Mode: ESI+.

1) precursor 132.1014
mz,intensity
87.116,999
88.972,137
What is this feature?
Tentative composition C6H14NO2+. This scan alone may not settle the call. Some main peaks are unassigned, so the spectrum may be mixed. Eluted at 4.4 min.

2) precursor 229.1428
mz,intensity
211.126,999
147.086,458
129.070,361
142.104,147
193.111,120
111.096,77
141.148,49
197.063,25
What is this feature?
Tentative composition C12H21O4+. This scan alone may not settle the call. Some main peaks are unassigned, so the spectrum may be mixed. Eluted at 4.6 min.

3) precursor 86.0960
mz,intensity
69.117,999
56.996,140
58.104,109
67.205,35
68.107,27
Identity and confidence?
The ion is C5H12N+. This scan alone may not settle the call. Some main peaks are unassigned, so the spectrum may be mixed. Eluted at 4.7 min.

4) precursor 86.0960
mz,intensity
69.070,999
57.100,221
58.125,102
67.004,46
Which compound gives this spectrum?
Losses from the precursor: NH3 to 69.070. The ion is C5H12N+. Confidence 1.00. Eluted at 4.8 min.

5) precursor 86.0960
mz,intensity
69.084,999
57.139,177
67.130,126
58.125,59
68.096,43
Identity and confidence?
The ion is C5H12N+. This scan alone may not settle the call. Some main peaks are unassigned, so the spectrum may be mixed. Eluted at 4.8 min.

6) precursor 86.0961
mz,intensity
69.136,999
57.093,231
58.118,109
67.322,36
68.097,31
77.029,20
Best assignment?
Tentative composition C5H12N+. This scan alone may not settle the call. Some main peaks are unassigned, so the spectrum may be mixed. Eluted at 4.8 min.

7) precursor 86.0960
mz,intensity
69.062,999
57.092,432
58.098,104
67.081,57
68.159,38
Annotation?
Tentative composition C5H12N+. This scan alone may not settle the call. Some main peaks are unassigned, so the spectrum may be mixed. Eluted at 4.9 min.

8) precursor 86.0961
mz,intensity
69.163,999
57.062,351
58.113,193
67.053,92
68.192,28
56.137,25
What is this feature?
Tentative composition C5H12N+. This scan alone may not settle the call. Some main peaks are unassigned, so the spectrum may be mixed. Eluted at 4.9 min.

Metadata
Instrument: LTQ Orbitrap Velos (Thermo Scientific)
Run type: pooled QC
Study: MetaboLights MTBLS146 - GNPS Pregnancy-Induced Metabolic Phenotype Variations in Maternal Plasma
Tags: Homo sapiens
